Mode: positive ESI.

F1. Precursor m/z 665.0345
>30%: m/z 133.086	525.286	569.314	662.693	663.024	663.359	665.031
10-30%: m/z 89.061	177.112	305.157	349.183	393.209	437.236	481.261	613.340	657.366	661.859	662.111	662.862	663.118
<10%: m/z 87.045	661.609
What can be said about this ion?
Low-mass fragments fit 89.061 C4H9O2+, 87.045 C4H7O2+. Commonly read as 89.061 (polyethylene glycol unit), though other structures fit. Formula: undetermined. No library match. Retention time: 4.9 min.

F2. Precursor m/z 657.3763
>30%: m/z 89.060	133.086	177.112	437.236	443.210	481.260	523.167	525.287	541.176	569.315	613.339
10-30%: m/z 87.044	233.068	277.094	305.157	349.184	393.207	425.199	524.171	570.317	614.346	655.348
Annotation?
Low-mass fragments fit 89.060 C4H9O2+, 87.044 C4H7O2+. Commonly read as 89.060 (polyethylene glycol unit), though other structures fit. Formula: undetermined. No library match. Retention time: 4.9 min.

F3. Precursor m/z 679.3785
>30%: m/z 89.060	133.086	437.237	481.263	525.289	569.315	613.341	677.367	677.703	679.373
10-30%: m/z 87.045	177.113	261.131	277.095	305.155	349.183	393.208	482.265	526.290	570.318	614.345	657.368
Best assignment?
Low-mass fragments fit 89.060 C4H9O2+, 87.045 C4H7O2+. Commonly read as 89.060 (polyethylene glycol unit), though other structures fit. Formula: undetermined. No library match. Retention time: 4.9 min.

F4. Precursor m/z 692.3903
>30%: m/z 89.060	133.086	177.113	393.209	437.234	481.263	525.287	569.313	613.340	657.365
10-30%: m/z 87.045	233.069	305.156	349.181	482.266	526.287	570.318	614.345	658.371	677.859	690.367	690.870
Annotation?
Low-mass fragments fit 89.060 C4H9O2+, 87.045 C4H7O2+. Commonly read as 89.060 (polyethylene glycol unit), though other structures fit. Formula: undetermined. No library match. Retention time: 4.9 min.

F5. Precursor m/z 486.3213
>30%: m/z 486.322 [precursor]
10-30%: m/z 369.244 [C24H33O3+]
<10%: m/z 119.087	145.102 [C11H13+]	155.086 [C12H11+]	171.118 [C13H15+]	173.096 [C12H13O+]	183.116 [C14H15+]	185.132 [C14H17+]	197.132 [C15H17+]	199.147 [C15H19+]	209.133 [C16H17+]	210.138	227.142 [C16H19O+]	235.155 [C11H23O5+]	245.155 [C16H21O2+]	311.201 [C21H27O2+]	333.222	351.231 [C24H31O2+]	370.243	428.853	468.311 [C29H42NO4+]
Which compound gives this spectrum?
Ion formula probably C29H44NO5+. Retention time: 4.9 min.

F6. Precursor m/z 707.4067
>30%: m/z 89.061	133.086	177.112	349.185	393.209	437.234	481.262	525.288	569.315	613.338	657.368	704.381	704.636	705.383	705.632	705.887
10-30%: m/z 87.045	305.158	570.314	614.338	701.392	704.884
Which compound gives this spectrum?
Low-mass fragments fit 89.061 C4H9O2+, 87.045 C4H7O2+. Commonly read as 89.061 (polyethylene glycol unit), though other structures fit. Formula: undetermined. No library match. Retention time: 4.9 min.

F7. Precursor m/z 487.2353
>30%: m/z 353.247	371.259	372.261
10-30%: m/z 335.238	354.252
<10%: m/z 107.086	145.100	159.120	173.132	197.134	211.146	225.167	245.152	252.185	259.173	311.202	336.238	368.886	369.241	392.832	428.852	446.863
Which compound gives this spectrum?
Ion formula probably C24H39O8S+. Retention time: 5.1 min.

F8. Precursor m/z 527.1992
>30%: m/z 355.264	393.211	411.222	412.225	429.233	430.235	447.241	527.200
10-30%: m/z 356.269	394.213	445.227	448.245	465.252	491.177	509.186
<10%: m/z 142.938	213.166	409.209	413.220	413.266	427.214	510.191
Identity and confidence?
Neutral losses: 2 H2O to 491.177, SO3 to 447.241. Ranked ion formulas (unconfirmed): C23H35N4O6S2+ (score 0.17, explains 88%). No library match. Retention time: 5.2 min.

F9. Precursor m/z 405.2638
>30%: m/z 209.132 [C16H17+]	227.142	241.160 [C17H21O+]	268.182 [C19H24O+•]	351.232 [C24H31O2+]	369.243 [C24H33O3+]
10-30%: m/z 97.065 [C6H9O+]	123.081 [C8H11O+]	145.101 [C11H13+]	147.115	157.102 [C12H13+]	171.117 [C13H15+]	173.135	175.113 [C12H15O+]	183.117 [C14H15+]	245.154 [C16H21O2+]	253.159	269.190 [C19H25O+]	311.203 [C21H27O2+]	333.223 [C24H29O+]	370.246	405.263 [precursor]
Annotation?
[M+H]+ of C24H36O5; a weak lead is 7alpha,12alpha-dihydroxy-3-oxochol-4-en-24-oate, CC(CCC(=O)O)C1CCC2C3C(O)CC4=CC(=O)CCC4(C)C3CC(O)C12C or something close to it. Likely class: Steroids and steroid derivatives. Retention time: 5.3 min.
Possible structures for C24H36O5 [M+H]+ (probability): 7alpha,12alpha-dihydroxy-3-oxochol-4-en-24-oate, CC(CCC(=O)O)C1CCC2C3C(O)CC4=CC(=O)CCC4(C)C3CC(O)C12C: 0.36; 3alpha,12alpha-Dihydroxy-6-oxo-5beta-chol-7-en-24-oic Acid, CC(CCC(=O)O)C1CCC2C3=CC(=O)C4CC(O)CCC4(C)C3CC(O)C21C: 0.12; not listed: 0.52

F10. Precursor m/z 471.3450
>30%: m/z 235.168	353.248 [C24H33O2+]	371.257 [C24H35O3+]
10-30%: m/z 97.066	121.101 [C9H13+]	135.118 [C10H15+]	145.100 [C11H13+]	147.116	159.117 [C12H15+]	161.132 [C12H17+]	163.148 [C12H19+]	171.118 [C13H15+]	173.133 [C13H17+]	175.111 [C12H15O+]	187.148 [C14H19+]	189.164 [C14H21+]	199.147	201.167	217.159 [C15H21O+]	335.236	354.249	372.263
Annotation?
Ion formula probably C30H47O4+. Retention time: 5.4 min.

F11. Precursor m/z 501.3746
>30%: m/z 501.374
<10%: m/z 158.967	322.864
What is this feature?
Ion formula probably C32H51O4+. What was isolated is the M+2 isotope of that ion. Retention time: 8.4 min.

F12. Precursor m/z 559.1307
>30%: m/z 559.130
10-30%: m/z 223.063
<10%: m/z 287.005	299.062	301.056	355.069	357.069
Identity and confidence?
Likely siloxane background ion. A better scan would help confirm this. Retention time: 8.8 min.

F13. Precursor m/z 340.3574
>30%: m/z 340.358 [precursor]
10-30%: m/z 88.077 [C4H10NO+]
<10%: m/z 284.297 [C18H38NO+]
What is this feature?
Likely formula C22H45NO ([M+H]+, ion C22H46NO+). Retention time: 9.8 min.

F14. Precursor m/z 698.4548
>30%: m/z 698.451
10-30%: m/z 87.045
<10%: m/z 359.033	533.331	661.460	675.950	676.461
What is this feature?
Likely siloxane background ion. A better scan would help confirm this. Retention time: 9.8 min.

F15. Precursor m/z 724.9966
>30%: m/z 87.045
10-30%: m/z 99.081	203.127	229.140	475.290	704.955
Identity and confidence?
Low-mass fragments fit 99.081 C6H11O+, 87.045 C4H7O2+. Formula: undetermined. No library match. Retention time: 9.9 min.

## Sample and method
Organism: Mus musculus
MS platform: maXis
Preparation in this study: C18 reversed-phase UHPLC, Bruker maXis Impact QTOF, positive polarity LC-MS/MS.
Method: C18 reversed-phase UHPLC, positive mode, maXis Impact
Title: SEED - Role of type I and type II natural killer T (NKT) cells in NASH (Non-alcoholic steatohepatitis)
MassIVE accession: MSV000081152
